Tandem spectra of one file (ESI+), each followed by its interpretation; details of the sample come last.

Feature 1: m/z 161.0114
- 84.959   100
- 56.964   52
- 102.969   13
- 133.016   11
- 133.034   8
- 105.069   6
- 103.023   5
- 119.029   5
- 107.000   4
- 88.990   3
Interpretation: Reads as metal adduct ion. Eluted at 104 s.

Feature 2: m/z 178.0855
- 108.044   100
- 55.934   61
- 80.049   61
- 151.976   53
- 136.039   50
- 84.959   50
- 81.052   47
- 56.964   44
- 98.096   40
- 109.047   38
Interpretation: Ion C10H12NO2+, likely [M+H]+ of C10H11NO2; structure open. Some main peaks are unassigned, so the spectrum may be mixed. Eluted at 104 s.

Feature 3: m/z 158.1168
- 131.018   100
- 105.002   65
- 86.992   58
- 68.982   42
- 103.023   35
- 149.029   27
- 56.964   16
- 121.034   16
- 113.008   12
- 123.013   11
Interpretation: Composition C8H16NO2+; not identified further. A better scan would help confirm this. Some main peaks are unassigned, so the spectrum may be mixed. Eluted at 104 s.

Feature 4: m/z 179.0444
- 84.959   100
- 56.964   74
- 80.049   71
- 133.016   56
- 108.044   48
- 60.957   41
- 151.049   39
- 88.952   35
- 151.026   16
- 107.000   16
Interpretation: Ion formula probably C8H7N2O3+. The call may need more than this one scan. Some main peaks are unassigned, so the spectrum may be mixed. Eluted at 104 s.

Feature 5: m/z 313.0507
- 57.069   100 "C4H9+"
- 71.085   61 "C5H11+"
- 85.100   34
- 57.033   30 "C3H5O+"
- 192.031   28 "C9H7ClN3+ (C3H7NO2S lost)"
- 95.085   27 "C7H11+"
- 181.057   21
- 303.066   20
- 81.069   19 "C6H9+"
- 83.085   17 "C6H11+"
Interpretation: Ion formula probably C12H14ClN4O2S+. The call may need more than this one scan. Eluted at 104 s.
Ranked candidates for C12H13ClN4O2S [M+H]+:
- Cc1cc(C)nc(NS(=O)(=O)c2ccc(N)c(Cl)c2)n1 (39%)
- Cc1cc(C)nc(NS(=O)(=O)c2ccc(N)cc2Cl)n1 (3%)
- none of these (58%)

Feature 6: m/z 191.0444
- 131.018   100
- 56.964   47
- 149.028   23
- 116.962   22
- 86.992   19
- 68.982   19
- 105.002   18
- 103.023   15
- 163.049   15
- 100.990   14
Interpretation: Ion formula probably C9H7N2O3+. Some main peaks are unassigned, so the spectrum may be mixed. Eluted at 104 s.

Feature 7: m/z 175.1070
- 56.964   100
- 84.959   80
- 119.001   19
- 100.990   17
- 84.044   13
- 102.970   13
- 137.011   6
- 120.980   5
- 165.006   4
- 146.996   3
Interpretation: Composition C7H15N2O3+; not identified further. Some main peaks are unassigned, so the spectrum may be mixed. Eluted at 105 s.

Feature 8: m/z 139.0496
- 84.959   100
- 121.039   75 "C6H5N2O+ (H2O lost)"
- 93.044   60 "C5H5N2+ (CH2O2 lost)"
- 139.049   34 "C6H7N2O2+ (precursor)"
- 56.964   25
- 95.060   20 "C5H7N2+ (CO2 lost)"
- 102.969   14
- 66.033   8 "C4H4N+ (C2H3NO2 lost)"
- 68.049   6 "C4H6N+ (C2HNO2 lost)"
- 88.952   5
Interpretation: Composition C6H7N2O2+; not identified further. Eluted at 105 s.

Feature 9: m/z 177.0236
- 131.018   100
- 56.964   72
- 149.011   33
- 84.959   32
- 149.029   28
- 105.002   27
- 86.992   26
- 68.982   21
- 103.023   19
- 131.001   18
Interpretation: Neutral losses: CO to 149.029, CH2O2 to 131.018, C2H2O3 to 103.023. Eluted at 105 s.

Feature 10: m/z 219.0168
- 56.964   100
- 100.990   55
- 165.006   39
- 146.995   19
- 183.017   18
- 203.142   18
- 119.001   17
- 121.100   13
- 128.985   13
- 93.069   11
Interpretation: Neutral losses: C6H10O5 to 56.964. Eluted at 106 s.

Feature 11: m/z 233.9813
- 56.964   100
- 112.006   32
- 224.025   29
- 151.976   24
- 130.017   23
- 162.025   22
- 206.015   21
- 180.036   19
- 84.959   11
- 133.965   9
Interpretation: Reads as inorganic or metal-containing ion. A better scan would help confirm this. Eluted at 106 s.

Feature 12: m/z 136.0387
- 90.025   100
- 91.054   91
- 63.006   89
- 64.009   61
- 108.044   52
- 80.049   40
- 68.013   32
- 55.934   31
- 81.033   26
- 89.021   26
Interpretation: Ion C7H6NO2+, likely [M+H]+ of C7H5NO2; structure open. Some main peaks are unassigned, so the spectrum may be mixed. Eluted at 106 s.

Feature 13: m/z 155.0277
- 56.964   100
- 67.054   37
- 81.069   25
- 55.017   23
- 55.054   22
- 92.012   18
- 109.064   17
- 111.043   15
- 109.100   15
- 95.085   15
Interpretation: By mass alone: 67.054 C5H7+, 55.054 C4H7+, 55.017 C3H3O+. Eluted at 107 s.

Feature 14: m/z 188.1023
- 84.080   100 "C5H10N+ (C2H4N2O3 lost)"
- 85.064   27 "C5H9O+ (C2H5N3O2 lost)"
- 67.054   18 "C5H7+ (C2H7N3O3 lost)"
- 60.055   13
- 57.069   12 "C4H9+ (C3H5N3O3 lost)"
- 56.049   8 "C3H6N+ (C4H8N2O3 lost)"
- 188.102   7 "C7H14N3O3+ (precursor)"
- 56.964   7
- 57.033   6 "C3H5O+ (C4H9N3O2 lost)"
- 144.112   6 "C6H14N3O+ (CO2 lost)"
Interpretation: Ion C7H14N3O3+, likely [M+H]+ of C7H13N3O3; structure open. Eluted at 107 s.
Ranked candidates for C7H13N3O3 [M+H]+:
- 6-(diaminomethylideneamino)-2-oxohexanoic acid, NC(N)=NCCCCC(=O)C(=O)O (37%)
- 5-guanidino-3-methyl-2-oxopentanoic acid, CC(CCNC(=N)N)C(=O)C(=O)O (10%)
- none of these (53%)

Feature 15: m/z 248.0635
- 85.028   100 "C4H5O2+ (C5H6N3NaO2 lost)"
- 103.038   12 "C4H7O3+ (C5H4N3NaO lost)"
- 60.080   10
- 150.090   9
- 189.075   5
- 84.080   4 "C5H10N+ (C4HN2NaO4 lost)"
- 87.043   3
- 144.101   3
- 84.044   3
- 85.083   3
Interpretation: Tentatively Ancitabine, N=c1ccn2c(n1)OC1C(O)C(CO)OC12 (C9H11N3O4, [M+Na]+). This ion alone may not settle the call. Eluted at 107 s.

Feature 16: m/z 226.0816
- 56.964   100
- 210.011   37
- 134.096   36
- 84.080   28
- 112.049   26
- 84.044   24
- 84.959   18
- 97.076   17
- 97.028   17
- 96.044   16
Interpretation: Composition C9H12N3O4+; not identified further. A better scan would help confirm this. Eluted at 107 s.

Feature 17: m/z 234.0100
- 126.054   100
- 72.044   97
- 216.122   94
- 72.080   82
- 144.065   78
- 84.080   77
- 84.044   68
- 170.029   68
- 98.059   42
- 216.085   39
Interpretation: Probably not a sample metabolite as such: calcium adduct ion, CaC6H12NO4S+. A better scan would help confirm this. Eluted at 107 s.

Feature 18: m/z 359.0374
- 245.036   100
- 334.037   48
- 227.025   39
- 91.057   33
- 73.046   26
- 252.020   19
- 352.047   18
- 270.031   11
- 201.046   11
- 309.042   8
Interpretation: Unknown. Eluted at 108 s.

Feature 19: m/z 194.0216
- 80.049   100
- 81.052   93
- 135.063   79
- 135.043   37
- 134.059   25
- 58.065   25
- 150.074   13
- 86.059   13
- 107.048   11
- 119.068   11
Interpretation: By mass alone: 86.059 C4H8NO+, 80.049 C5H6N+, 58.065 C3H8N+. Eluted at 108 s.

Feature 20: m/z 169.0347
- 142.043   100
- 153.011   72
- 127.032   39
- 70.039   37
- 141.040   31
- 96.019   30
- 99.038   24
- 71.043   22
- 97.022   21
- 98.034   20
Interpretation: Composition C5H5N4O3+; not identified further. Some main peaks are unassigned, so the spectrum may be mixed. Eluted at 108 s.

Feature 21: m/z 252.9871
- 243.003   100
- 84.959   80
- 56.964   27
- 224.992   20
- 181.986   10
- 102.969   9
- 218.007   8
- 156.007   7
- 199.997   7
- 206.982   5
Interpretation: Probably not a sample metabolite as such: calcium adduct ion, CaC6H5N4O5+. Eluted at 108 s.

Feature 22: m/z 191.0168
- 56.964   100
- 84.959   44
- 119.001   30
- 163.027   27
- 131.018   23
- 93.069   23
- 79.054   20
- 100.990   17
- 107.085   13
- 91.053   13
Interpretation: Composition C5H4N4NaO3+; not identified further. This ion alone may not settle the call. Some main peaks are unassigned, so the spectrum may be mixed. Eluted at 109 s.

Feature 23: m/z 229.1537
- 70.065   100 "C4H8N+ pyrrolinium (proline/pyrrolidine immonium)"
- 143.089   94
- 142.085   60 "C7H12NO2+ (C4H9NO lost)"
- 71.068   52
- 170.029   43
- 60.080   27 "C3H10N+ protonated trimethylamine"
- 58.065   22 "C3H8N+ (C8H13NO3 lost)"
- 100.075   20 "C5H10NO+ (C6H11NO2 lost)"
- 188.040   20
- 142.034   16
Interpretation: Likely Tmap, CC(C(=O)N1CCCC1C(=O)[O-])[N+](C)(C)C (C11H21N2O3, [M]+). Eluted at 109 s.
Ranked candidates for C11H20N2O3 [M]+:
- Tmap, CC(C(=O)N1CCCC1C(=O)[O-])[N+](C)(C)C (75%)
- none of these (25%)

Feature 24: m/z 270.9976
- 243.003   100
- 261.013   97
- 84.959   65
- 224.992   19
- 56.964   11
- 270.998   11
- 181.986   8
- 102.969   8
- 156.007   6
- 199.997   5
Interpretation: Probably not a sample metabolite as such: calcium adduct ion, CaC6H7N4O6+. Eluted at 109 s.

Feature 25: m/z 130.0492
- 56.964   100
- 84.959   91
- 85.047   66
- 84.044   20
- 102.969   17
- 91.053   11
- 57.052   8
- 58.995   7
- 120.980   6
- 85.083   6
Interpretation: Composition C5H8NO3+; not identified further. A better scan would help confirm this. Some main peaks are unassigned, so the spectrum may be mixed. Eluted at 109 s.

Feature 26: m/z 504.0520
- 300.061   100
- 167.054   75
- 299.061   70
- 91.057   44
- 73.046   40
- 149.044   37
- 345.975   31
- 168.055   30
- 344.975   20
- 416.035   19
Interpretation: Reads as siloxane background ion. Eluted at 109 s.

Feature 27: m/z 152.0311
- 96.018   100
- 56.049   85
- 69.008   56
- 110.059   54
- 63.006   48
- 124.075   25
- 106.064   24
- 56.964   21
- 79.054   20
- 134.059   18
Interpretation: Composition C5H7NNaO3+; not identified further. This ion alone may not settle the call. Eluted at 109 s.

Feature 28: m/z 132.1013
- 86.096   100 "C5H12N+ (CH2O2 lost)"
- 86.059   29 "C4H8NO+ (C2H6O lost)"
- 69.069   19 "C5H9+ (CH5NO2 lost)"
- 56.964   19
- 55.934   16
- 117.056   12
- 84.959   8
- 58.065   8 "C3H8N+ (C3H6O2 lost)"
- 84.044   7 "C4H6NO+ (C2H8O lost)"
- 114.054   5
Interpretation: [M+H]+ of C6H13NO2; a weak lead is Isoleucine, CCC(C)C(N)C(=O)O or something close to it. Likely class: Carboxylic acids and derivatives. Eluted at 109 s.
Ranked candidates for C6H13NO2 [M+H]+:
- Isoleucine, CCC(C)C(N)C(=O)O (52%)
- Leucine, CC(C)CC(N)C(=O)O (5%)
- none of these (43%)

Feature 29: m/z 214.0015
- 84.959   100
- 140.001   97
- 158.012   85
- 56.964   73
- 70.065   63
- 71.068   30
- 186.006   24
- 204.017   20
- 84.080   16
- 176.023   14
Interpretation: Probably not a sample metabolite as such: calcium adduct ion, CaC6H8NO5+. Eluted at 110 s.

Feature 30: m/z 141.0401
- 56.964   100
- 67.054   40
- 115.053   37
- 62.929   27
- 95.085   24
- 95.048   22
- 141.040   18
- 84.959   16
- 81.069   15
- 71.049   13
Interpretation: Composition C4H5N4O2+; not identified further. A better scan would help confirm this. Some main peaks are unassigned, so the spectrum may be mixed. Eluted at 110 s.

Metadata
Organism or sample type: Homo sapiens
Mass spectrometer: Orbitrap Fusion Lumos
Extract: cold ethanol protein precipitation
Material: plasma (NIST RM 8231 suite)
Group: suite 2 material B
Method: C18 HSS T3, positive mode
Title: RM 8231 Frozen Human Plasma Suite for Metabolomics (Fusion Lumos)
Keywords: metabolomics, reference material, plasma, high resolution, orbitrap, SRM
